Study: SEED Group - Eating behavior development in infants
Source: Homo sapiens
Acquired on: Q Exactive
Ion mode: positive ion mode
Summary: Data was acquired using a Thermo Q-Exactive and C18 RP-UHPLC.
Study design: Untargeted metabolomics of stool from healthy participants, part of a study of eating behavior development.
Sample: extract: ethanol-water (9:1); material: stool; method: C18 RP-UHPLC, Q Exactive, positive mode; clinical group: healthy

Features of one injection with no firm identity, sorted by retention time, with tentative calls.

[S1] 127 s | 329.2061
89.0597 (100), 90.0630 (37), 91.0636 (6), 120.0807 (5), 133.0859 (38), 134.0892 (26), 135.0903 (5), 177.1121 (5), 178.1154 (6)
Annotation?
Low-mass fragments fit 120.0807 C8H10N+, 89.0597 C4H9O2+. Commonly read as 89.0597 (polyethylene glycol unit), though other structures fit.

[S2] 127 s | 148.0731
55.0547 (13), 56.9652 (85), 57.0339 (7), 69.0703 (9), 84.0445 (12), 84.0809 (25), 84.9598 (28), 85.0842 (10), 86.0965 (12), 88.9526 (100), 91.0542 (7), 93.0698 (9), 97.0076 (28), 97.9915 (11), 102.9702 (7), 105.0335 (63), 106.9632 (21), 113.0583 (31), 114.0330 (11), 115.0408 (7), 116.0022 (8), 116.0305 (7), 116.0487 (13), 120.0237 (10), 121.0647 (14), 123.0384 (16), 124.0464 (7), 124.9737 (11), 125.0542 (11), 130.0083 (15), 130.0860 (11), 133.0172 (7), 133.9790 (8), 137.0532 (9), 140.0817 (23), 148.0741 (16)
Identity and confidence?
Tentative composition C7H11NNaO+. This ion alone may not settle the call. Much of the strong signal is not assigned to this ion.

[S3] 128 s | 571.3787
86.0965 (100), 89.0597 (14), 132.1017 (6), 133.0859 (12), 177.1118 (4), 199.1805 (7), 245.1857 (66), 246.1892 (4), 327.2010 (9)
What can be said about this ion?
Tentative formulas, best first: C26H55N2O11+ 0.14. Low-mass fragments fit 89.0597 C4H9O2+, 86.0965 C5H12N+. Commonly read as 86.0965 (leucine or isoleucine immonium), though other structures fit.

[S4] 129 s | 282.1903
87.0441 (4), 89.0597 (100, C4H9O2+), 133.0859 (39), 146.0599 (4), 177.1121 (23, C8H17O4+), 188.0704 (7), 282.1910 (28, C12H28NO6+ (precursor))
What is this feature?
Likely 18-Crown-6, C1COCCOCCOCCOCCOCCO1 (C12H24O6, [M+NH4]+). Likely class: Organooxygen compounds. Estimated probability 0.79.
Candidates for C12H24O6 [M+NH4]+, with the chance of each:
- 18-Crown-6, C1COCCOCCOCCOCCOCCO1 (0.79)
- none of these (0.21)

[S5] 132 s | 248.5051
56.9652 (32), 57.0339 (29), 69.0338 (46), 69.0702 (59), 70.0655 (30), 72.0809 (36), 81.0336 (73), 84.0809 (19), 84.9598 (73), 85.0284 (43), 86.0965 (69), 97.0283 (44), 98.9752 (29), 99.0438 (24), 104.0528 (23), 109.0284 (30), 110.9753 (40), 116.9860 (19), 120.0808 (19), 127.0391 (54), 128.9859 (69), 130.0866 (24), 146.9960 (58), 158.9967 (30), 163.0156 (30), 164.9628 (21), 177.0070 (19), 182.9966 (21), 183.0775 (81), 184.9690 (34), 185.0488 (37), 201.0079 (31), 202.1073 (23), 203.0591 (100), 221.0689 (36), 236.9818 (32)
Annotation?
No confident match or formula.

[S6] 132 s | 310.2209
59.0495 (2, C3H7O+), 69.0702 (1), 70.0653 (3, C4H8N+), 72.0809 (3, C4H10N+), 73.0286 (2, C3H5O2+), 74.0603 (1, C3H8NO+), 81.0698 (2, C6H9+), 84.0807 (5, C5H10N+), 86.0965 (5, C5H12N+), 87.0440 (3, C4H7O2+), 89.0597 (33, C4H9O2+), 90.0630 (2), 99.0440 (12, C5H7O2+), 101.0592 (1), 103.0389 (3, C4H7O3+), 117.0546 (1, C5H9O3+), 126.0910 (2, C7H12NO+), 129.1022 (2), 133.0858 (13), 134.0890 (1), 136.0760 (1), 177.1126 (5, C8H17O4+), 183.0777 (12), 194.1172 (2, C11H16NO2+), 197.0898 (2), 211.0547 (2), 211.1052 (1), 220.0290 (2), 264.0176 (1), 283.1746 (2), 286.9322 (3), 293.1489 (1), 294.1458 (1), 310.2214 (100, C14H32NO6+ (precursor))
What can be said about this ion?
Tentative composition C14H32NO6+. This scan alone may not settle the call. Estimated probability 0.61.

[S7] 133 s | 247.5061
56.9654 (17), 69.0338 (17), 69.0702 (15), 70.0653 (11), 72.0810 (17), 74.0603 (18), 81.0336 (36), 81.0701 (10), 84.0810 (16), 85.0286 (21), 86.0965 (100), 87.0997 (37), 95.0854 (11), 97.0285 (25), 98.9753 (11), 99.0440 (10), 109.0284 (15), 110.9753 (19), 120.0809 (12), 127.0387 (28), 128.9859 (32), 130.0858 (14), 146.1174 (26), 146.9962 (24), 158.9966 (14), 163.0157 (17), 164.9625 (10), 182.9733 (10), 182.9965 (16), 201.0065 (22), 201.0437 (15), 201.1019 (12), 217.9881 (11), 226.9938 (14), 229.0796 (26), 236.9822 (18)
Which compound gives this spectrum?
Unassigned.

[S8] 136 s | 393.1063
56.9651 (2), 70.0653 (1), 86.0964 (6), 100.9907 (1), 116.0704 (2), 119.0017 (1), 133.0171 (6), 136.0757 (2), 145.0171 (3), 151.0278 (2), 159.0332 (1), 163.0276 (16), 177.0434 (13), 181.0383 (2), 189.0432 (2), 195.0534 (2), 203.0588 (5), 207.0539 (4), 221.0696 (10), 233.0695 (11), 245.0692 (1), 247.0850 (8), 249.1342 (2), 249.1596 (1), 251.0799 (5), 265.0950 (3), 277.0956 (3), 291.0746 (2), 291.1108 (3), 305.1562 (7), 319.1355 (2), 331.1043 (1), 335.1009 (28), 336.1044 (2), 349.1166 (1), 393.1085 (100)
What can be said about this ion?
Tentative formulas, best first: C13H21N4O8S+ 0.36. Low-mass fragments fit 136.0757 C8H10NO+, 116.0704 C5H10NO2+, 86.0964 C5H12N+. Commonly read as 86.0964 (leucine or isoleucine immonium), though other structures fit.

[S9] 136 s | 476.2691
87.0441 (3), 89.0597 (100, C4H9O2+), 133.0859 (70), 177.1121 (17, C8H17O4+), 221.1384 (3), 239.1487 (4), 283.1745 (3), 327.2009 (60, C14H31O8+), 328.2043 (3)
Annotation?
Likely formula C19H38O12 ([M+NH4]+, ion C19H42NO12+). Estimated probability 0.79.
Candidates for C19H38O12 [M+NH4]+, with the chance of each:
- OCCOCCOCCOCCOCCOCCOCCOC1OCC(O)C(O)C1O (in silico) (0.14)
- OCCOCCOCCOCCOCCOCCOCCOC1OC(CO)C(O)C1O (in silico) (0.03)
- none of these (0.83)

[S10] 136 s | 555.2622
70.0654 (3), 86.0966 (2), 87.0441 (2, C4H7O2+), 89.0598 (5, C4H9O2+), 133.0857 (2), 200.1390 (2), 230.1134 (3), 301.0729 (2), 393.2096 (44, C16H34NaO9+), 394.2133 (4), 415.0891 (2), 555.2626 (100, C22H44NaO14+ (precursor))
What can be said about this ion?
Likely formula C22H44O14 ([M+Na]+, ion C22H44NaO14+). Estimated probability 0.75.
Candidates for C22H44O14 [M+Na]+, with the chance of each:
- OCCOCCOCCOCCOCCOCCOCCOCCOC1OC(CO)C(O)C(O)C1O (in silico) (0.18)
- none of these (0.82)

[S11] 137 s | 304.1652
70.0654 (5, C4H8N+), 72.0810 (24, C4H10N+), 84.0810 (4), 86.0965 (13, C5H12N+), 88.0393 (4, C3H6NO2+), 98.0963 (8, C6H12N+), 110.0712 (7, C5H8N3+), 116.0706 (8, C5H10NO2+), 130.0652 (14, C9H8N+), 132.0807 (23, C9H10N+), 138.0913 (6, C8H12NO+), 144.0811 (29, C10H10N+), 144.1019 (100, C7H14NO2+), 145.1056 (11), 157.1333 (3), 158.1374 (3), 158.1536 (3), 159.0917 (76, C10H11N2+), 160.0952 (3), 170.0600 (18, C11H8NO+), 188.0706 (13, C11H10NO2+), 195.0913 (4), 205.0972 (9, C11H13N2O2+ loss of C5H9NO), 240.0540 (6), 258.0642 (4), 258.1102 (3), 259.1430 (6, C15H19N2O2+ loss of CH3NO), 269.1743 (9), 285.1227 (5), 287.1382 (43, C16H19N2O3+ loss of NH3), 288.1416 (3), 304.1685 (7, C16H22N3O3+ (precursor))
Identity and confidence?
Tentatively tryptophylvaline, CC(C)C(NC(=O)C(N)Cc1c[nH]c2ccccc12)C(=O)O or a related isomer (C16H21N3O3, [M+H]+). This scan alone may not settle the call. Estimated probability 0.69.
Candidates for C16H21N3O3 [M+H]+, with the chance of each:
- tryptophylvaline, CC(C)C(NC(=O)C(N)Cc1c[nH]c2ccccc12)C(=O)O (0.69)
- none of these (0.31)

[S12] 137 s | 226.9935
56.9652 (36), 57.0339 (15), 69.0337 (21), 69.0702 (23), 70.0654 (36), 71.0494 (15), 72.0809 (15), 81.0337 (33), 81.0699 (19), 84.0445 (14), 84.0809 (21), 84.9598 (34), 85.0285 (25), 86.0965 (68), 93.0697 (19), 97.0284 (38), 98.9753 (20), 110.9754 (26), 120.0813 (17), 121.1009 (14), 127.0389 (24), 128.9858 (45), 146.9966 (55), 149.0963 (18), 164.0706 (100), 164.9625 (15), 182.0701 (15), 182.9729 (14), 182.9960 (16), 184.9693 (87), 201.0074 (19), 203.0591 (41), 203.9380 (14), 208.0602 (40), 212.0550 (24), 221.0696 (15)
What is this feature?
Low-mass fragments fit 85.0285 C4H5O2+, 71.0494 C4H7O+, 69.0337 C4H5O+.

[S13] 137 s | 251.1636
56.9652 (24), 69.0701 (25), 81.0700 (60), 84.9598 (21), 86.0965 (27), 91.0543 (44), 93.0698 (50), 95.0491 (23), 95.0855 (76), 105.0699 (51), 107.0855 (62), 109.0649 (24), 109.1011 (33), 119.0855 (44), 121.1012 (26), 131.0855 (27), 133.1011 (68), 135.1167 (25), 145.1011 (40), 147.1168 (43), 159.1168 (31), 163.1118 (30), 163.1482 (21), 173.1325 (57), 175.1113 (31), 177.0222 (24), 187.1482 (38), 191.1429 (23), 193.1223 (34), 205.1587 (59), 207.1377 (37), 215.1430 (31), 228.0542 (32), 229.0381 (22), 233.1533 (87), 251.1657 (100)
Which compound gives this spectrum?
Mass differences fit H2O to 233.1533, 2 H2O to 215.1430, CH2O2 to 205.1587, CH2O2 + H2O to 187.1482. Low-mass fragments fit 173.1325 C13H17+, 163.1482 C12H19+, 163.1118 C11H15O+, 159.1168 C12H15+, 147.1168 C11H15+, 145.1011 C11H13+, 135.1167 C10H15+, 131.0855 C10H11+, 119.0855 C9H11+, 109.1011 C8H13+, 109.0649 C7H9O+, 107.0855 C8H11+, 105.0699 C8H9+, 95.0855 C7H11+, 95.0491 C6H7O+, 93.0698 C7H9+, 91.0543 C7H7+, 86.0965 C5H12N+, 81.0700 C6H9+, 69.0701 C5H9+. Commonly read as 91.0543 (benzyl or tropylium), 86.0965 (leucine or isoleucine immonium), though other structures fit.

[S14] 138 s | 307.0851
65.0389 (4, C5H5+), 70.0654 (4, C4H8N+), 72.0809 (2, C4H10N+), 84.0808 (2, C5H10N+), 86.0965 (5), 87.0441 (3, C4H7O2+), 93.0335 (5, C6H5O+), 95.0603 (1), 96.0684 (1), 108.0443 (3, C6H6NO+), 116.0705 (3, C5H10NO2+), 120.0444 (7, C7H6NO+ (*c1ccc(NC=O)cc1)), 122.0712 (3, C6H8N3+ (*Nc1nc(C)cc(C)n1)), 123.0790 (11, C6H9N3+•), 124.0869 (33, C6H10N3+ (*Nc1nc(C)cc(C)n1)), 136.0393 (11, C7H6NO2+), 138.0549 (4, C7H8NO2+), 144.1020 (1), 148.0505 (10, C7H6N3O+), 161.1076 (2, C10H13N2+), 163.1227 (2, C10H15N2+), 164.1069 (1), 184.0062 (23, C7H6NO3S+ (*S(=O)(=O)c1ccc(NC=O)cc1)), 194.0809 (2, C10H12NO3+), 204.0437 (39, C6H10N3O3S+), 205.0470 (1), 241.1083 (14, C13H13N4O+ loss of H2O2S), 246.1697 (1), 283.1209 (2), 307.0853 (100, C13H15N4O3S+ (precursor))
What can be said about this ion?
Likely Cc1cc(C)nc(NS(=O)(=O)c2ccc(NC=O)cc2)n1 (C13H14N4O3S, [M+H]+). Likely class: Benzene and substituted derivatives. Estimated probability 0.72.
Candidates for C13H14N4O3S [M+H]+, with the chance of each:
- Cc1cc(C)nc(NS(=O)(=O)c2ccc(NC=O)cc2)n1 (0.72)
- none of these (0.28)

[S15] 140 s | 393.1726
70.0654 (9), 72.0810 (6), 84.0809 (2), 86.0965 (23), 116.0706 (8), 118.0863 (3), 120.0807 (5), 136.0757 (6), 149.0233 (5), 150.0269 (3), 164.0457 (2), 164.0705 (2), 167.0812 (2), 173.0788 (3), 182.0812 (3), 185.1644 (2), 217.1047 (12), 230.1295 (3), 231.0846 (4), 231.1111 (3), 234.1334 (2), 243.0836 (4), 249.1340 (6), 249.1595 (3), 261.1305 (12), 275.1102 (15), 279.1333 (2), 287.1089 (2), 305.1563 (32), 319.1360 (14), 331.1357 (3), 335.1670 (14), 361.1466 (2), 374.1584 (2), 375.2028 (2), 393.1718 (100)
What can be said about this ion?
Mass differences fit C5H8O4 to 261.1305. Low-mass fragments fit 136.0757 C8H10NO+, 120.0807 C8H10N+, 118.0863 C5H12NO2+, 116.0706 C5H10NO2+, 86.0965 C5H12N+, 84.0809 C5H10N+, 72.0810 C4H10N+, 70.0654 C4H8N+. Commonly read as 136.0757 (tyrosine immonium), 120.0807 (phenylalanine immonium), 86.0965 (leucine or isoleucine immonium), though other structures fit.

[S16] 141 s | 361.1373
70.0654 (23, C4H8N+), 72.0810 (25, C4H10N+), 84.0445 (4, C4H6NO+), 84.0810 (7, C5H10N+), 86.0965 (38, C5H12N+), 87.0442 (6, C4H7O2+), 87.0998 (3), 102.0549 (6, C4H8NO2+), 116.0704 (7, C5H10NO2+), 118.0860 (3, C5H12NO2+), 120.0808 (7, C8H10N+), 129.1021 (8, C6H13N2O+), 132.1017 (4, C6H14NO2+), 160.0736 (21), 162.0527 (2), 178.0837 (8), 183.1127 (6, C9H15N2O2+), 197.1283 (4, C10H17N2O2+), 201.1230 (9), 204.0631 (30), 206.0425 (65), 207.0457 (3), 213.1233 (7, C10H17N2O3+), 214.1270 (2), 215.1391 (9), 217.1338 (6, C13H17N2O+), 229.1181 (10, C10H17N2O4+), 230.1212 (3), 243.1335 (9), 245.1286 (4, C14H17N2O2+), 275.1093 (5), 303.1407 (8), 337.0988 (3), 343.1279 (5, C18H19N2O5+ loss of H2O), 361.1391 (100, C18H21N2O6+ (precursor))
Best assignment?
Tentative composition C18H21N2O6+. The call may need more than this one scan. Estimated probability 0.55.
